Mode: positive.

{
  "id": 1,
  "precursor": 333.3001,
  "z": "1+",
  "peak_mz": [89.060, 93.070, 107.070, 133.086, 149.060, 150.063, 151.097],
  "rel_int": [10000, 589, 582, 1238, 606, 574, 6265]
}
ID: [M+H]+ of C19H40O4; a weak lead is 2-[2-(2-tridecoxyethoxy)ethoxy]ethanol, CCCCCCCCCCCCCOCCOCCOCCO or something close to it. tR 13.0 min.
Possible structures for C19H40O4 [M+H]+ (probability): 2-[2-(2-tridecoxyethoxy)ethoxy]ethanol, CCCCCCCCCCCCCOCCOCCOCCO, p=0.50; something else, p=0.50
Peaks: 151.097 = C6H15O4+; 107.070 = C4H11O3+; 93.070 = C7H9+

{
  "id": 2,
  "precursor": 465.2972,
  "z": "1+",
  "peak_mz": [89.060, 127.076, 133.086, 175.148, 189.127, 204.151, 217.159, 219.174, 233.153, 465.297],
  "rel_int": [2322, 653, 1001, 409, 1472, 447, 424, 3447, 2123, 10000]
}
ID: The ion at 233.153 would be the monomer if this is a proton-bound dimer. Low-mass fragments fit 127.076 C7H11O2+, 89.060 C4H9O2+. Often a marker: 89.060 (polyethylene glycol unit); isomers are possible. Candidate ion formulas, none certain: C25H41N2O6+, score 0.12. tR 13.1 min.

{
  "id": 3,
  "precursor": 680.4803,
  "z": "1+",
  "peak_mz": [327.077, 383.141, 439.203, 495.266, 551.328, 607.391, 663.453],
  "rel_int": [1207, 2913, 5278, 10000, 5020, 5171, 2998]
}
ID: Likely Tris(2,4-di-tert-butylphenyl)phosphate, CC(C)(C)c1ccc(OP(=O)(Oc2ccc(C(C)(C)C)cc2C(C)(C)C)Oc2ccc(C(C)(C)C)cc2C(C)(C)C)c(C(C)(C)C)c1 (C42H63O4P, [M+NH4]+). Class: Organic phosphoric acids and derivatives. tR 13.1 min.
Possible structures for C42H63O4P [M+NH4]+ (probability): Tris(2,4-di-tert-butylphenyl)phosphate, CC(C)(C)c1ccc(OP(=O)(Oc2ccc(C(C)(C)C)cc2C(C)(C)C)Oc2ccc(C(C)(C)C)cc2C(C)(C)C)c(C(C)(C)C)c1, p=0.84; something else, p=0.16
Peaks: 663.453 = C42H64O4P+; 607.391 = C38H56O4P+; 551.328 = C34H48O4P+; 495.266 = C30H40O4P+; 439.203 = C26H32O4P+; 383.141 = C22H24O4P+; 327.077 = C18H16O4P+

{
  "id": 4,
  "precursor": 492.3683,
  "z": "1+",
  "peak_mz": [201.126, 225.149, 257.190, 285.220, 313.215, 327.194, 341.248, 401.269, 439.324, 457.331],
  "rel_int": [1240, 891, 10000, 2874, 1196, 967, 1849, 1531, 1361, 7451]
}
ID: Likely formula C29H46O5 ([M+NH4]+, ion C29H50NO5+). tR 13.1 min.
Peaks: 457.331 = C29H45O4+; 285.220 = C20H29O+; 257.190 = C18H25O+; 225.149 = C13H21O3+

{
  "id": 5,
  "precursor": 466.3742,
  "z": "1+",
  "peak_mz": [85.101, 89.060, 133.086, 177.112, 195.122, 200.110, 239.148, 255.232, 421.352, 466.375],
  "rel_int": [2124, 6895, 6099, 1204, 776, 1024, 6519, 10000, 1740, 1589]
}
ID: [M+NH4]+ of C24H48O7; a weak lead is CCCCCCCCCCCCCC(=O)OCCOCCOCCOCCOCCO or something close to it. tR 13.1 min.
Possible structures for C24H48O7 [M+NH4]+ (probability): CCCCCCCCCCCCCC(=O)OCCOCCOCCOCCOCCO, p=0.30; something else, p=0.70
Peaks: 466.375 = C24H52NO7+ precursor; 421.352 = C23H49O6+; 255.232 = C16H31O2+; 239.148 = C10H23O6+; 195.122 = C8H19O5+; 85.101 = C6H13+

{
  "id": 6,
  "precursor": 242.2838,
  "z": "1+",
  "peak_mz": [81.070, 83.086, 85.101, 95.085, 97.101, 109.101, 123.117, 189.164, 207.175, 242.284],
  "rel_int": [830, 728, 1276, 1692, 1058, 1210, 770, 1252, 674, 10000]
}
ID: Best ion formula, uncertain: C16H36N+. tR 13.1 min.

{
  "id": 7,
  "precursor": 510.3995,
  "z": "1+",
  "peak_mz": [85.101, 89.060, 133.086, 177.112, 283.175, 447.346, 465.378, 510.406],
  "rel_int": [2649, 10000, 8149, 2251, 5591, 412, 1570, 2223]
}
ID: Likely formula C26H52O8 ([M+NH4]+, ion C26H56NO8+). tR 13.1 min.
Peaks: 465.378 = C25H53O7+; 283.175 = C12H27O7+; 177.112 = C8H17O4+; 133.086 = C6H13O3+; 89.060 = C4H9O2+; 85.101 = C6H13+

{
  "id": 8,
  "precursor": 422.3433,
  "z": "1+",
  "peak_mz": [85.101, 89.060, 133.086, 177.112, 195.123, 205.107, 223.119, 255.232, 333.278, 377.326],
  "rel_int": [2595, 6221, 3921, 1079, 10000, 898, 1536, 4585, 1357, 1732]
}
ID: Low-mass fragments fit 89.060 C4H9O2+, 85.101 C6H13+. Often a marker: 89.060 (polyethylene glycol unit); isomers are possible. tR 13.2 min.

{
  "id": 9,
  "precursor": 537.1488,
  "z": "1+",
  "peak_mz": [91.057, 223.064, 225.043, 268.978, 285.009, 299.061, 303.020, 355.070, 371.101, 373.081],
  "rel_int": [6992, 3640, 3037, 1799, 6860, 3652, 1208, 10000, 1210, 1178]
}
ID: Likely siloxane background ion. tR 13.2 min.

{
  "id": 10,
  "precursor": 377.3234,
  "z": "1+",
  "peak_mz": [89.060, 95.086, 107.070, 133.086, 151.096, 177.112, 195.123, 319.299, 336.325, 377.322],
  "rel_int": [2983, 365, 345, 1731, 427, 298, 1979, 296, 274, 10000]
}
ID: Low-mass fragments fit 107.070 C4H11O3+, 95.086 C7H11+, 89.060 C4H9O2+. Often a marker: 89.060 (polyethylene glycol unit); isomers are possible. tR 13.2 min.

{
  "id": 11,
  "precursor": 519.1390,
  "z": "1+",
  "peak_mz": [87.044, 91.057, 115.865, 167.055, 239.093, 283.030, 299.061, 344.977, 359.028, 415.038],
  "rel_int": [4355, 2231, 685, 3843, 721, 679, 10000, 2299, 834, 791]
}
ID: Likely siloxane background ion. tR 13.2 min.

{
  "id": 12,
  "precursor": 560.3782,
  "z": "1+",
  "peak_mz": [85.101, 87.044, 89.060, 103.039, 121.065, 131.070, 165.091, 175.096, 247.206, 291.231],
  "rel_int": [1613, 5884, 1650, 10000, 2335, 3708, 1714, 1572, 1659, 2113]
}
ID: [M+NH4]+ of C29H50O9; a weak lead is CCCCCCCCCc1ccc(OCCOCCOCCOCCOCCOCCOCC(=O)O)cc1 or something close to it. tR 13.3 min.
Possible structures for C29H50O9 [M+NH4]+ (probability): CCCCCCCCCc1ccc(OCCOCCOCCOCCOCCOCCOCC(=O)O)cc1, p=0.36; CCC(C)CCC(CC)c1ccc(OCCOCCOCCOCCOCCOCCOCC(=O)O)cc1, p=0.08; something else, p=0.56
Peaks: 291.231 = C19H31O2+; 247.206 = C17H27O+; 175.096 = C8H15O4+; 165.091 = C10H13O2+; 131.070 = C6H11O3+; 121.065 = C8H9O+; 103.039 = C4H7O3+; 89.060 = C4H9O2+; 87.044 = C4H7O2+; 85.101 = C6H13+

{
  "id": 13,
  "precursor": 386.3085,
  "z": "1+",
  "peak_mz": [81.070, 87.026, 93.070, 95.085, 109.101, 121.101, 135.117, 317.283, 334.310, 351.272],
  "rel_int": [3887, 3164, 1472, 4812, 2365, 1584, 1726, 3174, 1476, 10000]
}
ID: Mass differences fit H2O + NH3 to 351.272. Low-mass fragments fit 135.117 C10H15+, 121.101 C9H13+, 109.101 C8H13+, 95.085 C7H11+, 93.070 C7H9+, 81.070 C6H9+. Candidate ion formulas, none certain: C22H44NO2S+, score 0.42. tR 13.3 min.

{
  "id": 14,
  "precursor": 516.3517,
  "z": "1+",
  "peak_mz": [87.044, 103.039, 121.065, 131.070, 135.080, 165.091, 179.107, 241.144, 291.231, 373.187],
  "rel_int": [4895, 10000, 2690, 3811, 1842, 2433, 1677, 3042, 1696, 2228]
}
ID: [M+NH4]+ of C27H46O8; a weak lead is CCCCCCCCCc1ccc(OCCOCCOCCOCCOCCOCC(=O)O)cc1 or something close to it. tR 13.3 min.
Possible structures for C27H46O8 [M+NH4]+ (probability): CCCCCCCCCc1ccc(OCCOCCOCCOCCOCCOCC(=O)O)cc1, p=0.42; CCC(C)CCC(CC)c1ccc(OCCOCCOCCOCCOCCOCC(=O)O)cc1, p=0.08; something else, p=0.50
Peaks: 373.187 = C18H29O8+; 291.231 = C19H31O2+; 241.144 = C13H21O4+; 179.107 = C11H15O2+; 165.091 = C10H13O2+; 135.080 = C9H11O+; 131.070 = C6H11O3+; 121.065 = C8H9O+; 103.039 = C4H7O3+; 87.044 = C4H7O2+

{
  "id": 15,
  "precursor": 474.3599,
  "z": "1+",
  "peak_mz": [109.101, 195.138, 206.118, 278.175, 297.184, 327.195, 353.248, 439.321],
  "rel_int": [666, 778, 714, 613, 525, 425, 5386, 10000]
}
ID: Likely formula C29H44O4 ([M+NH4]+, ion C29H48NO4+). A better scan would help confirm this. tR 13.3 min.
Peaks: 439.321 = C29H43O3+; 278.175 = C16H24NO3+; 206.118 = C12H16NO2+; 195.138 = C12H19O2+; 109.101 = C8H13+

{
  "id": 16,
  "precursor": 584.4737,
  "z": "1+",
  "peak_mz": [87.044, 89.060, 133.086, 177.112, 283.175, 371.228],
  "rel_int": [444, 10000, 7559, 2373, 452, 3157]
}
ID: [M+NH4]+ of C30H62O9; a weak lead is CCCCCCCCCCCCCCOCCOCCOCCOCCOCCOCCOCCOCCO or something close to it. tR 13.4 min.
Possible structures for C30H62O9 [M+NH4]+ (probability): CCCCCCCCCCCCCCOCCOCCOCCOCCOCCOCCOCCOCCO, p=0.60; something else, p=0.40
Peaks: 371.228 = C16H35O9+; 283.175 = C12H27O7+; 177.112 = C8H17O4+; 133.086 = C6H13O3+; 89.060 = C4H9O2+; 87.044 = C4H7O2+

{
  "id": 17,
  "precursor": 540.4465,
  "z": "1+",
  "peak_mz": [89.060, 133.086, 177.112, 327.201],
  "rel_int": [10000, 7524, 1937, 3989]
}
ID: [M+NH4]+ of C28H58O8; a weak lead is CCCCCCCCCCCCCCOCCOCCOCCOCCOCCOCCOCCO or something close to it. Class: Organooxygen compounds. tR 13.4 min.
Possible structures for C28H58O8 [M+NH4]+ (probability): CCCCCCCCCCCCCCOCCOCCOCCOCCOCCOCCOCCO, p=0.61; something else, p=0.39
Peaks: 327.201 = C14H31O8+

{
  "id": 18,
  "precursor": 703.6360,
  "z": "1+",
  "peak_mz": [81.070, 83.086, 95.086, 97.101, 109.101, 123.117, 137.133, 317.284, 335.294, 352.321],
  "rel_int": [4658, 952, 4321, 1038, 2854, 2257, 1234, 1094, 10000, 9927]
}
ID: Best ion formula, uncertain: C44H83N2O4+. tR 13.4 min.
Peaks: 352.321 = C22H42NO2+; 335.294 = C22H39O2+; 317.284 = C22H37O+; 137.133 = C10H17+; 123.117 = C9H15+; 109.101 = C8H13+; 97.101 = C7H13+; 95.086 = C7H11+; 83.086 = C6H11+; 81.070 = C6H9+

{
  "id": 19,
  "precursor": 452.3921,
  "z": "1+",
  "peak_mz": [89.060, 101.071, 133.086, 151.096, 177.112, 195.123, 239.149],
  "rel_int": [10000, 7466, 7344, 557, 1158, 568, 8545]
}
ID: [M+NH4]+ of C24H50O6; a weak lead is CCCCCCCCCCCCCCOCCOCCOCCOCCOCCO or something close to it. Class: Organooxygen compounds. tR 13.4 min.
Possible structures for C24H50O6 [M+NH4]+ (probability): CCCCCCCCCCCCCCOCCOCCOCCOCCOCCO, p=0.68; something else, p=0.32
Peaks: 239.149 = C10H23O6+; 195.123 = C8H19O5+; 151.096 = C6H15O4+

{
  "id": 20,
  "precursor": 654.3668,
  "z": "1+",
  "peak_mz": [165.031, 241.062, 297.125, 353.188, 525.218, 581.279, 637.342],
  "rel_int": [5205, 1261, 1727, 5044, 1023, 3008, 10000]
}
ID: Mass differences fit NH3 to 637.342. Candidate ion formulas, none certain: C28H57NNaO14+, score 0.39. tR 13.5 min.

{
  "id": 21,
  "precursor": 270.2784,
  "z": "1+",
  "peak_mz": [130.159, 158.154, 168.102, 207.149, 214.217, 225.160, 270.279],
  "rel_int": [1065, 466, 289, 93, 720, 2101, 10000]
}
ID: Likely formula C17H35NO ([M+H]+, ion C17H36NO+). tR 13.5 min.

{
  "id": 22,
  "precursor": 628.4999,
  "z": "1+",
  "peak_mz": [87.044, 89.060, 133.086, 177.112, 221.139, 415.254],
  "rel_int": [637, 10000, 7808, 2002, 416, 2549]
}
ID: [M+NH4]+ of C32H66O10; a weak lead is CCCCCCCCCCCCCCOCCOCCOCCOCCOCCOCCOCCOCCOCCO or something close to it. Class: Organooxygen compounds. tR 13.6 min.
Possible structures for C32H66O10 [M+NH4]+ (probability): CCCCCCCCCCCCCCOCCOCCOCCOCCOCCOCCOCCOCCOCCO, p=0.66; something else, p=0.34
Peaks: 415.254 = C18H39O10+; 221.139 = C10H21O5+; 177.112 = C8H17O4+; 133.086 = C6H13O3+; 89.060 = C4H9O2+; 87.044 = C4H7O2+

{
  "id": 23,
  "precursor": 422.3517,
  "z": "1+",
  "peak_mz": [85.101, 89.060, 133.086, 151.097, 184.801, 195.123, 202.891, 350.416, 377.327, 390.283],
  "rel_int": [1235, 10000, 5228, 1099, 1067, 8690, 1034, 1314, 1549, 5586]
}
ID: Low-mass fragments fit 89.060 C4H9O2+, 85.101 C6H13+. Often a marker: 89.060 (polyethylene glycol unit); isomers are possible. tR 13.6 min.

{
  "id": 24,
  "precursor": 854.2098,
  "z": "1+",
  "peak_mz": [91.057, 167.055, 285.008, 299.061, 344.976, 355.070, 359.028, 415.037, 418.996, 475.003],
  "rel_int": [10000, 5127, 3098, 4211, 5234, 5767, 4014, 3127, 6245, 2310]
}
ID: Likely siloxane background ion. tR 13.6 min.

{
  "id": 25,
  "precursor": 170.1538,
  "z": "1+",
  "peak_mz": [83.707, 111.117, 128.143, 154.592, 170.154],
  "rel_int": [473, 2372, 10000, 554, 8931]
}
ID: Likely formula C10H19NO ([M+H]+, ion C10H20NO+). tR 13.7 min.
Peaks: 170.154 = C10H20NO+ precursor; 128.143 = C8H18N+; 111.117 = C8H15+

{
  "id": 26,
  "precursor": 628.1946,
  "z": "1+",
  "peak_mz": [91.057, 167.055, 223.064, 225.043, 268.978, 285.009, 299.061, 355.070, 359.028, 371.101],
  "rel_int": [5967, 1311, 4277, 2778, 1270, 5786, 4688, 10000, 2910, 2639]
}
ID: Likely siloxane background ion. tR 13.7 min.

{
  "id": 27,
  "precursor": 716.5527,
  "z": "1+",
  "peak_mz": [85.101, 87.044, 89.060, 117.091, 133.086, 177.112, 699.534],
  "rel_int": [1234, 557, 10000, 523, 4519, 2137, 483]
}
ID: [M+NH4]+ of C36H74O12; a weak lead is CCCCCCCCCCCCCCOCCOCCOCCOCCOCCOCCOCCOCCOCCOCCOCCO or something close to it. Class: Organooxygen compounds. tR 13.7 min.
Possible structures for C36H74O12 [M+NH4]+ (probability): CCCCCCCCCCCCCCOCCOCCOCCOCCOCCOCCOCCOCCOCCOCCOCCO, p=0.69; something else, p=0.31
Peaks: 177.112 = C8H17O4+; 133.086 = C6H13O3+; 117.091 = C6H13O2+; 89.060 = C4H9O2+; 87.044 = C4H7O2+; 85.101 = C6H13+

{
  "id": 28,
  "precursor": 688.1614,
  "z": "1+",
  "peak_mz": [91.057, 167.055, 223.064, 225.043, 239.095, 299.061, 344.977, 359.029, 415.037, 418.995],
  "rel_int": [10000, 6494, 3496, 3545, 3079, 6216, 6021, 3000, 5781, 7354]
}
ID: Likely siloxane background ion. tR 13.8 min.

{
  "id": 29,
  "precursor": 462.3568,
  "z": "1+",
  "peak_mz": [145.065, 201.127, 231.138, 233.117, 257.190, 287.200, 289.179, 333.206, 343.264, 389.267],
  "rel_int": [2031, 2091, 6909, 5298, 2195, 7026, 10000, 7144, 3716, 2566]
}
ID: Likely formula C28H44O4 ([M+NH4]+, ion C28H48NO4+). Class: Benzene and substituted derivatives. tR 13.8 min.
Peaks: 389.267 = C24H37O4+; 343.264 = C23H35O2+; 333.206 = C20H29O4+; 289.179 = C18H25O3+; 287.200 = C19H27O2+; 257.190 = C18H25O+; 233.117 = C14H17O3+; 231.138 = C15H19O2+; 201.127 = C14H17O+; 145.065 = C10H9O+

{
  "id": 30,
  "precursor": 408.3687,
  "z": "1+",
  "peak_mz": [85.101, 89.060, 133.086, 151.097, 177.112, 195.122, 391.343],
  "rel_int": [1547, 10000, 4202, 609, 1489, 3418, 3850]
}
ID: [M+NH4]+ of C22H46O5; a weak lead is 2-[2-[2-(2-tetradecoxyethoxy)ethoxy]ethoxy]ethanol, CCCCCCCCCCCCCCOCCOCCOCCOCCO or something close to it. Class: Organooxygen compounds. tR 13.8 min.
Possible structures for C22H46O5 [M+NH4]+ (probability): 2-[2-[2-(2-tetradecoxyethoxy)ethoxy]ethoxy]ethanol, CCCCCCCCCCCCCCOCCOCCOCCOCCO, p=0.68; something else, p=0.32
Peaks: 391.343 = C22H47O5+; 195.122 = C8H19O5+; 151.097 = C6H15O4+; 85.101 = C6H13+

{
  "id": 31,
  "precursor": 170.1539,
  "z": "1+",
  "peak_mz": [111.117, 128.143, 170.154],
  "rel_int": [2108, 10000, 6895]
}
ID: Likely formula C10H19NO ([M+H]+, ion C10H20NO+). tR 13.8 min.
Peaks: 170.154 = C10H20NO+ precursor; 128.143 = C8H18N+; 111.117 = C8H15+

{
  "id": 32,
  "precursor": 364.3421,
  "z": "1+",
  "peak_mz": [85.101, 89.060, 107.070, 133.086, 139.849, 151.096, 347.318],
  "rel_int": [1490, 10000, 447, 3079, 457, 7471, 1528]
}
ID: [M+NH4]+ of C20H42O4; a weak lead is 2-[2-(2-tetradecoxyethoxy)ethoxy]ethanol, CCCCCCCCCCCCCCOCCOCCOCCO or something close to it. Class: Organooxygen compounds. tR 13.8 min.
Possible structures for C20H42O4 [M+NH4]+ (probability): 2-[2-(2-tetradecoxyethoxy)ethoxy]ethanol, CCCCCCCCCCCCCCOCCOCCOCCO, p=0.61; something else, p=0.39
Peaks: 151.096 = C6H15O4+; 107.070 = C4H11O3+; 85.101 = C6H13+

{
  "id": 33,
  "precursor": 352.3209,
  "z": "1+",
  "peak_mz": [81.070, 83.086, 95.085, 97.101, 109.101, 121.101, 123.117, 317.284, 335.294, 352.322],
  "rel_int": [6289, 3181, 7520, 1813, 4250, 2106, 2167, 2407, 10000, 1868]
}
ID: Likely formula C22H38O2 ([M+NH4]+, ion C22H42NO2+). tR 13.9 min.
Peaks: 352.322 = C22H42NO2+ precursor; 335.294 = C22H39O2+; 317.284 = C22H37O+; 123.117 = C9H15+; 121.101 = C9H13+; 109.101 = C8H13+; 97.101 = C7H13+; 95.085 = C7H11+; 83.086 = C6H11+; 81.070 = C6H9+

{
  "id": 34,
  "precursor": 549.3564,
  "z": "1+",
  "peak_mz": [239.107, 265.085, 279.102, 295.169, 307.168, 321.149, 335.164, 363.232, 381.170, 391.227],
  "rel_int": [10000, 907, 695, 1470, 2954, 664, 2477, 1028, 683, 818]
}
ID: Likely formula C35H48O5 ([M+H]+, ion C35H49O5+). tR 13.9 min.
Peaks: 391.227 = C26H31O3+; 381.170 = C23H25O5+; 363.232 = C25H31O2+; 335.164 = C22H23O3+; 321.149 = C21H21O3+; 307.168 = C21H23O2+; 295.169 = C20H23O2+; 279.102 = C18H15O3+; 265.085 = C17H13O3+; 239.107 = C16H15O2+
